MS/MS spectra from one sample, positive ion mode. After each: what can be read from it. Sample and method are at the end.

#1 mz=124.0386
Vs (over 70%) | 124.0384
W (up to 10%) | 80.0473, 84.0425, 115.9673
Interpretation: Best ion formula, uncertain: C6H6NO2+. This scan alone may not settle the call. Observed at 10.8 min.

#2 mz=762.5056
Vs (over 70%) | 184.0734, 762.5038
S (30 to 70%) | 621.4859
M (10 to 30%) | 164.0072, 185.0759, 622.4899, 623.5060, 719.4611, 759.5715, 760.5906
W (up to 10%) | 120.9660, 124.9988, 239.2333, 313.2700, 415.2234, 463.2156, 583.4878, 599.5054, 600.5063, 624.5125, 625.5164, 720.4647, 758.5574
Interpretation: Best ion formula, uncertain: C41H74NNaO8P+. Class: Glycerophospholipids. Estimated probability 0.64. Observed at 10.8 min.

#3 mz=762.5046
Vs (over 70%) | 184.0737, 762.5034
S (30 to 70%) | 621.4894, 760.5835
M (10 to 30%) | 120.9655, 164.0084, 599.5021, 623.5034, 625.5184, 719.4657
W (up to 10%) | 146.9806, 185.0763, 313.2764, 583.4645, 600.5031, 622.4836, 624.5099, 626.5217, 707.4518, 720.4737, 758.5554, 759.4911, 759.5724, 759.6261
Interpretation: Best ion formula, uncertain: C41H74NNaO8P+. Estimated probability 0.64. Observed at 10.9 min.

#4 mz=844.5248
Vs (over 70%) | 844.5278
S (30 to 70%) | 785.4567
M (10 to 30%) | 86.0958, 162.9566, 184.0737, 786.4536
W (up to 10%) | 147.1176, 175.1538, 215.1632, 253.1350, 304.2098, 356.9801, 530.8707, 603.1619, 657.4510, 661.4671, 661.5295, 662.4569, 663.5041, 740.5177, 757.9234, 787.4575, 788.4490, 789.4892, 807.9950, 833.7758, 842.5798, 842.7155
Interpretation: No annotation. Observed at 10.9 min.

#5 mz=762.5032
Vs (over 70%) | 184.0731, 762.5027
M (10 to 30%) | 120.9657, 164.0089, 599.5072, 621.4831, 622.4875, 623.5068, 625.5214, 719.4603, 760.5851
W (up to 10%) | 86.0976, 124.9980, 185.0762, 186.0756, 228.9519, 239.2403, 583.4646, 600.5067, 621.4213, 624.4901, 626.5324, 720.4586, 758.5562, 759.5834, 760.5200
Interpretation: Best ion formula, uncertain: C41H74NNaO8P+. Estimated probability 0.64. Observed at 10.9 min.

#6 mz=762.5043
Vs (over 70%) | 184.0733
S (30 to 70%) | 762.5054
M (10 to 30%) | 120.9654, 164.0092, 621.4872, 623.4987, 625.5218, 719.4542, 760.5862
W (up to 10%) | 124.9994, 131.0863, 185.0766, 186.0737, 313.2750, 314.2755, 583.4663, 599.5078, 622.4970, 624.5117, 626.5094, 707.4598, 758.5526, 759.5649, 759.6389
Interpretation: Best ion formula, uncertain: C41H74NNaO8P+. This scan alone may not settle the call. Estimated probability 0.75. Observed at 10.9 min.

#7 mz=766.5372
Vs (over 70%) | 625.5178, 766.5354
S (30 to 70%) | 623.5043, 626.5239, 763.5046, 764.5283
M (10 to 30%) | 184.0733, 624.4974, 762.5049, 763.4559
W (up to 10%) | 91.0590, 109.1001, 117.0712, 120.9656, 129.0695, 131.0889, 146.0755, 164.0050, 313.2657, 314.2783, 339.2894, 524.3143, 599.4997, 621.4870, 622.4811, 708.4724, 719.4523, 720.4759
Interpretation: Best ion formula, uncertain: C43H77NO8P+. Class: Glycerophospholipids. This scan alone may not settle the call. Estimated probability 0.86. Observed at 10.9 min.

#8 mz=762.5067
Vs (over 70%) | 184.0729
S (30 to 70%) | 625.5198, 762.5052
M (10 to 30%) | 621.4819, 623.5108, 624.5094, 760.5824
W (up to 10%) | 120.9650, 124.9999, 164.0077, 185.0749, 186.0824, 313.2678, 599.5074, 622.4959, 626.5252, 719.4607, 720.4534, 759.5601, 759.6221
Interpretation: Best ion formula, uncertain: C41H74NNaO8P+. This scan alone may not settle the call. Estimated probability 0.68. Observed at 11.0 min.

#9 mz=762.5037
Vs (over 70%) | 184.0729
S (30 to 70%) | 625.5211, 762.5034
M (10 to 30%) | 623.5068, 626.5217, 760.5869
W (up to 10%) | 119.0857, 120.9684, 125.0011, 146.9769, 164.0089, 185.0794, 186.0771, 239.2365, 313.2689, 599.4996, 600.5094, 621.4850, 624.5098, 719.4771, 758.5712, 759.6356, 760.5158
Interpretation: Best ion formula, uncertain: C43H73NO8P+. This scan alone may not settle the call. Estimated probability 0.86. Observed at 11.0 min.

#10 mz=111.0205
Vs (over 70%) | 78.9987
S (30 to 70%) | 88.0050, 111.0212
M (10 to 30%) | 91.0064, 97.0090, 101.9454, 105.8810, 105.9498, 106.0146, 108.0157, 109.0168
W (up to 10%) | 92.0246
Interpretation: Best ion formula, uncertain: C2H8O3P+. Much of the strong signal is not assigned to this ion. Observed at 11.0 min.

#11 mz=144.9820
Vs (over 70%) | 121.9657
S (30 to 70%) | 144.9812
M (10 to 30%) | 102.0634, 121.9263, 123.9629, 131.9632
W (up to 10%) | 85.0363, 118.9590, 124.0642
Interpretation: Likely inorganic or metal-containing ion. Estimated probability 0.80. Observed at 11.0 min.

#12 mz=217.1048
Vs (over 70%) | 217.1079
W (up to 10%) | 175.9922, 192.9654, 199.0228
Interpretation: Likely inorganic or metal-containing ion. This scan alone may not settle the call. Estimated probability 0.73. Observed at 11.0 min.

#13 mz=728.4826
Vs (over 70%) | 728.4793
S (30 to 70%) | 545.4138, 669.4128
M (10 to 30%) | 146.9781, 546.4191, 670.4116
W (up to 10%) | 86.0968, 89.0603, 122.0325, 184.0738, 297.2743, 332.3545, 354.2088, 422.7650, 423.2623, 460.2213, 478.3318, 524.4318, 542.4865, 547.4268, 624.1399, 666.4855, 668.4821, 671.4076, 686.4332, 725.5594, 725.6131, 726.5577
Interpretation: Fragments: 669.4128 C34H63NaO9P+, 86.0968 C5H12N+. Likely the lipid PC 29:1;O (C37H72NO9P, [M+Na]+). Estimated probability 0.80. Observed at 11.1 min.

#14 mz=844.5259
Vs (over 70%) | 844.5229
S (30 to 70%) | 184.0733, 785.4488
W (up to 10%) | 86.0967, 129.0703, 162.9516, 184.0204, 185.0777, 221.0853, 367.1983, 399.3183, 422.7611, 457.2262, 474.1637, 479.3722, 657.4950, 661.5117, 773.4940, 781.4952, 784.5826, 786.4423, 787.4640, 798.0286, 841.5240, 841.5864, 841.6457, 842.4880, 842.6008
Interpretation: Losses from the precursor: C3H9N to 785.4488. Observed at 11.1 min.

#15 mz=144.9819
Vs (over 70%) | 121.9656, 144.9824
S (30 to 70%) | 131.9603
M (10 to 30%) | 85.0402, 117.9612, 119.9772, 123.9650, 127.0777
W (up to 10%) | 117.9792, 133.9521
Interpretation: Best ion formula, uncertain: C2H7ClO3P+. This scan alone may not settle the call. Much of the strong signal is not assigned to this ion. Observed at 11.1 min.

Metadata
Species: Mus musculus
Acquired on: maXis
Study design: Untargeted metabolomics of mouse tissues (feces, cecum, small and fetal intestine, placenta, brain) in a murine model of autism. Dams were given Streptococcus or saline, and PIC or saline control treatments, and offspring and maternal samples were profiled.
Study: CalTech murine model autism study
